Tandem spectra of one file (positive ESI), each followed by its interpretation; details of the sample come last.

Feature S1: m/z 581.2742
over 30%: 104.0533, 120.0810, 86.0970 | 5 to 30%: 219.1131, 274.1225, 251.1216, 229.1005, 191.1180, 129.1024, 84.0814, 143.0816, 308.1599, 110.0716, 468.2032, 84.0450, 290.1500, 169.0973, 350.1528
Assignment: Low-mass fragments fit 143.0816 C6H11N2O2+, 129.1024 C6H13N2O+, 120.0810 C8H10N+, 86.0970 C5H12N+, 84.0814 C5H10N+, 84.0450 C4H6NO+. tR 4.3 min.

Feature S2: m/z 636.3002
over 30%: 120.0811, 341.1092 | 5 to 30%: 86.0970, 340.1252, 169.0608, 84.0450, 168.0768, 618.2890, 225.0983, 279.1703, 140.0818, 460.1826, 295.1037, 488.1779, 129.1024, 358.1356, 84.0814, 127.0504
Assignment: Precursor loses H2O to 618.2890. Low-mass fragments fit 169.0608 C7H9N2O3+, 168.0768 C7H10N3O2+, 140.0818 C6H10N3O+, 129.1024 C6H13N2O+, 127.0504 C5H7N2O2+, 120.0811 C8H10N+, 86.0970 C5H12N+, 84.0814 C5H10N+, 84.0450 C4H6NO+. tR 4.3 min.

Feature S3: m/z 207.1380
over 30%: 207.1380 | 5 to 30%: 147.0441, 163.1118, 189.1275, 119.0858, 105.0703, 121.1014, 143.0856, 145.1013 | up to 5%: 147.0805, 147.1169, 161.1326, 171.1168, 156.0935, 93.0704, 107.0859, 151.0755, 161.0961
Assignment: Composition C13H19O2+; not identified further. tR 4.3 min.
Peak assignments: m/z 207.1380 C13H19O2+ precursor; m/z 189.1275 C13H17O+ (H2O lost); m/z 171.1168 C13H15+ (2 H2O lost); m/z 163.1118 C11H15O+ (C2H4O lost); m/z 161.1326 C12H17+ (CH2O2 lost); m/z 161.0961 C11H13O+ (C2H6O lost); m/z 156.0935 C12H12+•; m/z 151.0755 C9H11O2+ (C4H8 lost); m/z 147.1169 C11H15+ (C2H4O2 lost); m/z 147.0805 C10H11O+ (C3H8O lost); m/z 145.1013 C11H13+ (C2H6O2 lost); m/z 143.0856 C11H11+ (C2H8O2 lost); m/z 121.1014 C9H13+ (C4H6O2 lost); m/z 119.0858 C9H11+ (C4H8O2 lost); m/z 107.0859 C8H11+; m/z 105.0703 C8H9+; m/z 93.0704 C7H9+

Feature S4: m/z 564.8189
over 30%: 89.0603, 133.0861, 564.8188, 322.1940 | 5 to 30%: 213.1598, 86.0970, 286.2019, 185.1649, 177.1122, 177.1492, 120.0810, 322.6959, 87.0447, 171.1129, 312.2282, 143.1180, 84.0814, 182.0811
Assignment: Low-mass fragments fit 143.1180 C7H15N2O+, 133.0861 C6H13O3+, 120.0810 C8H10N+, 89.0603 C4H9O2+, 87.0447 C4H7O2+, 86.0970 C5H12N+, 84.0814 C5H10N+. tR 4.4 min.

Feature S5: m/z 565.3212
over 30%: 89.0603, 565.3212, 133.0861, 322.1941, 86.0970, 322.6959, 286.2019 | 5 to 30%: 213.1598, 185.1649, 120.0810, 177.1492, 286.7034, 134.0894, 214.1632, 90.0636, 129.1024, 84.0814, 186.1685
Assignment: Low-mass fragments fit 133.0861 C6H13O3+, 129.1024 C6H13N2O+, 120.0810 C8H10N+, 89.0603 C4H9O2+, 86.0970 C5H12N+, 84.0814 C5H10N+. tR 4.4 min.

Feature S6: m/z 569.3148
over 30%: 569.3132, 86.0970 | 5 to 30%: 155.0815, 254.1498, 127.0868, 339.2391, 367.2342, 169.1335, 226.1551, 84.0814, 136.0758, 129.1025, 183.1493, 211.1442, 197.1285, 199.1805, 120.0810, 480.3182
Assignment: Low-mass fragments fit 136.0758 C8H10NO+, 129.1025 C6H13N2O+, 127.0868 C6H11N2O+, 120.0810 C8H10N+, 86.0970 C5H12N+, 84.0814 C5H10N+. tR 4.4 min.

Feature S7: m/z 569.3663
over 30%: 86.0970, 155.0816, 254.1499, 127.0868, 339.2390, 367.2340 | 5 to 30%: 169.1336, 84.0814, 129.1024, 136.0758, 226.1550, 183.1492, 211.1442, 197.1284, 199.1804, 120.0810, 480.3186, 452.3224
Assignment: Formula candidates: C27H49N6O7+ (100% of fragment height). Low-mass fragments fit 136.0758 C8H10NO+, 129.1024 C6H13N2O+, 127.0868 C6H11N2O+, 120.0810 C8H10N+, 86.0970 C5H12N+, 84.0814 C5H10N+. tR 4.4 min.

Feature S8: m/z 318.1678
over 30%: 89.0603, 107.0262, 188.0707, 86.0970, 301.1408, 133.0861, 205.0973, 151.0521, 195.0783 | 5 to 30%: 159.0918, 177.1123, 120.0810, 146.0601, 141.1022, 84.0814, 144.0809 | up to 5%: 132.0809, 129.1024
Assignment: Best ion formula, uncertain: C12H29ClNO6+. tR 4.4 min.
Peak assignments: m/z 301.1408 C12H26ClO6+ (NH3 lost); m/z 151.0521 C6H12ClO2+; m/z 133.0861 C6H13O3+; m/z 107.0262 C4H8ClO+; m/z 89.0603 C4H9O2+

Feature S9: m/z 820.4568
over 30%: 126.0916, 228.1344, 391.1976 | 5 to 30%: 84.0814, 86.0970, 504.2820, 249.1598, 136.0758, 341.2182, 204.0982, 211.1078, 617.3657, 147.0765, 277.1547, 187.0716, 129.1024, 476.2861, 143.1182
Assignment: Low-mass fragments fit 147.0765 C5H11N2O3+, 143.1182 C7H15N2O+, 136.0758 C8H10NO+, 129.1024 C6H13N2O+, 126.0916 C7H12NO+, 86.0970 C5H12N+, 84.0814 C5H10N+. tR 4.4 min.

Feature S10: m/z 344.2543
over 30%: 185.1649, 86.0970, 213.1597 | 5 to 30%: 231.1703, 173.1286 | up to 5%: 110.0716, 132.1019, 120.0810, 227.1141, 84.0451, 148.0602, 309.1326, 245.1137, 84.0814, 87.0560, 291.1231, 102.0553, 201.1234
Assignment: Tentatively Val-Leu-Ile, CCC(C)C(NC(=O)C(CC(C)C)NC(=O)C(N)C(C)C)C(=O)O or a related isomer (C17H33N3O4, [M+H]+). Class: Polypeptides. tR 4.6 min.
Peak assignments: m/z 231.1703 C11H23N2O3+; m/z 213.1597 C11H21N2O2+; m/z 185.1649 C10H21N2O+; m/z 173.1286 C8H17N2O2+; m/z 132.1019 C6H14NO2+; m/z 110.0716 C5H8N3+; m/z 86.0970 C5H12N+

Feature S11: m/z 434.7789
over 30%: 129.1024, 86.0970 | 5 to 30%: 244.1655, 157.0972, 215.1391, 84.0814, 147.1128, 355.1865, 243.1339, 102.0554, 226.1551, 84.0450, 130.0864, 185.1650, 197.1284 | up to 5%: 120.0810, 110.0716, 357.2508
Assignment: Low-mass fragments fit 147.1128 C6H15N2O2+, 130.0864 C6H12NO2+, 129.1024 C6H13N2O+, 102.0554 C4H8NO2+, 86.0970 C5H12N+, 84.0814 C5H10N+, 84.0450 C4H6NO+. tR 4.7 min.

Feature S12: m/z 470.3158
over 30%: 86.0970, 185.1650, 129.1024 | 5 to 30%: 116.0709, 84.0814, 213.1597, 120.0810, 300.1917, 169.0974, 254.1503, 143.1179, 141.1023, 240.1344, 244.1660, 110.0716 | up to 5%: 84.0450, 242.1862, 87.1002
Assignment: Low-mass fragments fit 169.0974 C8H13N2O2+, 129.1024 C6H13N2O+, 120.0810 C8H10N+, 116.0709 C5H10NO2+, 86.0970 C5H12N+, 84.0814 C5H10N+. tR 4.8 min.

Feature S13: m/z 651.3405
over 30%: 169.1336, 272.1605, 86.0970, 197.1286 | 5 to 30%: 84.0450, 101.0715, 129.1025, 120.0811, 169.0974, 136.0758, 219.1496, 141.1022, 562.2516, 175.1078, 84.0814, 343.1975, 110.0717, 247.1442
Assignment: Low-mass fragments fit 169.0974 C8H13N2O2+, 136.0758 C8H10NO+, 129.1025 C6H13N2O+, 120.0811 C8H10N+, 101.0715 C4H9N2O+, 86.0970 C5H12N+, 84.0814 C5H10N+, 84.0450 C4H6NO+. tR 4.9 min.

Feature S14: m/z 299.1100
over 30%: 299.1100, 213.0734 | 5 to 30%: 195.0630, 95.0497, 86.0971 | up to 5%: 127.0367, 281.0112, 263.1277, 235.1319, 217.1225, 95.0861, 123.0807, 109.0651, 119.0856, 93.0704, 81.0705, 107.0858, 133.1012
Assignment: Low-mass fragments fit 133.1012 C10H13+, 123.0807 C8H11O+, 119.0856 C9H11+, 109.0651 C7H9O+, 107.0858 C8H11+, 95.0861 C7H11+, 95.0497 C6H7O+, 93.0704 C7H9+, 86.0971 C5H12N+, 81.0705 C6H9+. tR 4.9 min.

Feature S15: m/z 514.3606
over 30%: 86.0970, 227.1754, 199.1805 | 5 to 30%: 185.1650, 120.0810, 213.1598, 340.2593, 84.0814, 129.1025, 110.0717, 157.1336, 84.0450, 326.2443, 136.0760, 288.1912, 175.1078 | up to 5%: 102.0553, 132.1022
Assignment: C25H48N5O6+; most likely C25H47N5O6 as [M+H]+. No structure assigned. This scan alone may not settle the call. tR 5.0 min.
Peak assignments: m/z 340.2593 C18H34N3O3+; m/z 326.2443 C17H32N3O3+; m/z 288.1912 C13H26N3O4+; m/z 227.1754 C12H23N2O2+; m/z 213.1598 C11H21N2O2+; m/z 199.1805 C11H23N2O+; m/z 185.1650 C10H21N2O+; m/z 175.1078 C7H15N2O3+; m/z 157.1336 C8H17N2O+; m/z 136.0760 C8H10NO+; m/z 129.1025 C6H13N2O+; m/z 120.0810 C8H10N+; m/z 110.0717 C5H8N3+; m/z 102.0553 C4H8NO2+; m/z 86.0970 C5H12N+; m/z 84.0814 C5H10N+; m/z 84.0450 C4H6NO+

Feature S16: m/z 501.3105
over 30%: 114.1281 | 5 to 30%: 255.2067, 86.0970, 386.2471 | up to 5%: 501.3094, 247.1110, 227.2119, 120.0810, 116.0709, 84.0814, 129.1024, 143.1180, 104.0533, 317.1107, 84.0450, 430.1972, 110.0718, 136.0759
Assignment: Formula candidates: C32H41N2O3+ (88% of fragment height). Top candidate: [M+H]+ of C32H40N2O3. If C32H41N2O3+: assigned ions: 386.2471 C27H32NO+, 255.2067 C14H27N2O2+, 247.1110 C18H15O+, 114.1281 C7H16N+, 86.0970 C5H12N+. tR 5.1 min.

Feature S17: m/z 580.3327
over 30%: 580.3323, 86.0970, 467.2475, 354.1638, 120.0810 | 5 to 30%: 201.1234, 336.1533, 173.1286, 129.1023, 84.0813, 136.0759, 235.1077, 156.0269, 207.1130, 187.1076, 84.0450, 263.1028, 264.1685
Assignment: Low-mass fragments fit 136.0759 C8H10NO+, 129.1023 C6H13N2O+, 120.0810 C8H10N+, 86.0970 C5H12N+, 84.0813 C5H10N+, 84.0450 C4H6NO+. tR 5.2 min.

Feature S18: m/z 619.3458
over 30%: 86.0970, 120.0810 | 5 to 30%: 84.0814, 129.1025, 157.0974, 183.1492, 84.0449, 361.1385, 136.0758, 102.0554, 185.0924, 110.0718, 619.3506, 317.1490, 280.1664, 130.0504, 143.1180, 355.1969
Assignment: C30H47N6O8+; most likely C30H46N6O8 as [M+H]+. No structure assigned. tR 5.2 min.
Peak assignments: m/z 619.3506 C30H47N6O8+ precursor; m/z 355.1969 C16H27N4O5+; m/z 280.1664 C14H22N3O3+; m/z 185.0924 C8H13N2O3+; m/z 183.1492 C10H19N2O+; m/z 157.0974 C7H13N2O2+; m/z 143.1180 C7H15N2O+; m/z 136.0758 C8H10NO+; m/z 130.0504 C5H8NO3+; m/z 129.1025 C6H13N2O+; m/z 120.0810 C8H10N+; m/z 110.0718 C5H8N3+; m/z 102.0554 C4H8NO2+; m/z 86.0970 C5H12N+; m/z 84.0814 C5H10N+; m/z 84.0449 C4H6NO+

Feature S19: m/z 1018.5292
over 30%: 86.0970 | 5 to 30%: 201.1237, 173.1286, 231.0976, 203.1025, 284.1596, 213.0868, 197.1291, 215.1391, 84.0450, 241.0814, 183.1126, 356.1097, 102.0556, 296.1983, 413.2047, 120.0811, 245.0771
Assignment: Low-mass fragments fit 120.0811 C8H10N+, 102.0556 C4H8NO2+, 86.0970 C5H12N+, 84.0450 C4H6NO+. tR 5.3 min.

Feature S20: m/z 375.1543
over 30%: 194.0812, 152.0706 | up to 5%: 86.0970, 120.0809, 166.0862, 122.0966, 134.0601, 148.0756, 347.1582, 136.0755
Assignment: C19H23N2O6+; most likely C19H22N2O6 as [M+H]+. No structure assigned. tR 5.3 min.
Peak assignments: m/z 194.0812 C10H12NO3+; m/z 152.0706 C8H10NO2+; m/z 120.0809 C8H10N+; m/z 86.0970 C5H12N+
Possible structures for C19H22N2O6 [M+H]+ (probability): 0.46 Cc1c(C=O)[nH]c(Cc2[nH]c(C=O)c(C)c2CCC(=O)O)c1CCC(=O)O; 0.03 Cc1c(Cc2[nH]c(C=O)c(CCC(=O)O)c2C)[nH]c(C=O)c1CCC(=O)O (in silico); 0.51 none of these

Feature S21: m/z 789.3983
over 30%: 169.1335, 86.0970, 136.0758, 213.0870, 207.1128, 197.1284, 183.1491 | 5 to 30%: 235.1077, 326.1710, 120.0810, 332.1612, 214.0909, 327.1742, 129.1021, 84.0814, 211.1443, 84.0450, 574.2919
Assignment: Low-mass fragments fit 136.0758 C8H10NO+, 120.0810 C8H10N+, 86.0970 C5H12N+, 84.0814 C5H10N+, 84.0450 C4H6NO+. tR 5.4 min.

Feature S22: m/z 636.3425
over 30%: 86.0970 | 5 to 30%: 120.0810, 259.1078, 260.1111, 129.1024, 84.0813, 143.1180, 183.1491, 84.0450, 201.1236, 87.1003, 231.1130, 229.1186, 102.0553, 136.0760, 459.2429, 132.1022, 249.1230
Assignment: Best ion formula, uncertain: C30H47N6O9+. The selected precursor is its M+1 isotope peak. tR 5.5 min.

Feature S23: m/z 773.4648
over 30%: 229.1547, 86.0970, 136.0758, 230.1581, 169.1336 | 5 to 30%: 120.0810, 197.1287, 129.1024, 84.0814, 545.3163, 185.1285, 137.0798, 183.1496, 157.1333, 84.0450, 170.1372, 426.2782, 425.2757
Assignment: Low-mass fragments fit 136.0758 C8H10NO+, 129.1024 C6H13N2O+, 120.0810 C8H10N+, 86.0970 C5H12N+, 84.0814 C5H10N+, 84.0450 C4H6NO+. tR 5.6 min.

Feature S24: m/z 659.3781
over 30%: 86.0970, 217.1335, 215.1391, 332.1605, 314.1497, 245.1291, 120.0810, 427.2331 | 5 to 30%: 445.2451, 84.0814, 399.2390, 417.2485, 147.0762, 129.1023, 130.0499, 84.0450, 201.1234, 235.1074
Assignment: Low-mass fragments fit 147.0762 C5H11N2O3+, 130.0499 C5H8NO3+, 129.1023 C6H13N2O+, 120.0810 C8H10N+, 86.0970 C5H12N+, 84.0814 C5H10N+, 84.0450 C4H6NO+. tR 5.7 min.

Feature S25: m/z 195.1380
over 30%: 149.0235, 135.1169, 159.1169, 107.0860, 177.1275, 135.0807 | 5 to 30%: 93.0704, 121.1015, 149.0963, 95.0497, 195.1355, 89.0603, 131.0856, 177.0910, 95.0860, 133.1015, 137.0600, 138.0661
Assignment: Composition C12H19O2+; not identified further. tR 5.7 min.
Peak assignments: m/z 177.1275 C12H17O+ (H2O lost); m/z 159.1169 C12H15+ (2 H2O lost); m/z 149.0963 C10H13O+ (C2H6O lost); m/z 137.0600 C8H9O2+ (C4H10 lost); m/z 135.1169 C10H15+ (C2H4O2 lost); m/z 135.0807 C9H11O+ (C3H8O lost); m/z 133.1015 C10H13+ (C2H6O2 lost); m/z 131.0856 C10H11+ (C2H8O2 lost); m/z 121.1015 C9H13+ (C3H6O2 lost); m/z 107.0860 C8H11+ (C4H8O2 lost); m/z 95.0860 C7H11+; m/z 95.0497 C6H7O+; m/z 93.0704 C7H9+

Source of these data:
Source given for the study: Lingulodinium
Instrument: Q Exactive
Material: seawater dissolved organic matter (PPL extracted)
Method: positive mode
Setting: coastal pier, red tide bloom
Project: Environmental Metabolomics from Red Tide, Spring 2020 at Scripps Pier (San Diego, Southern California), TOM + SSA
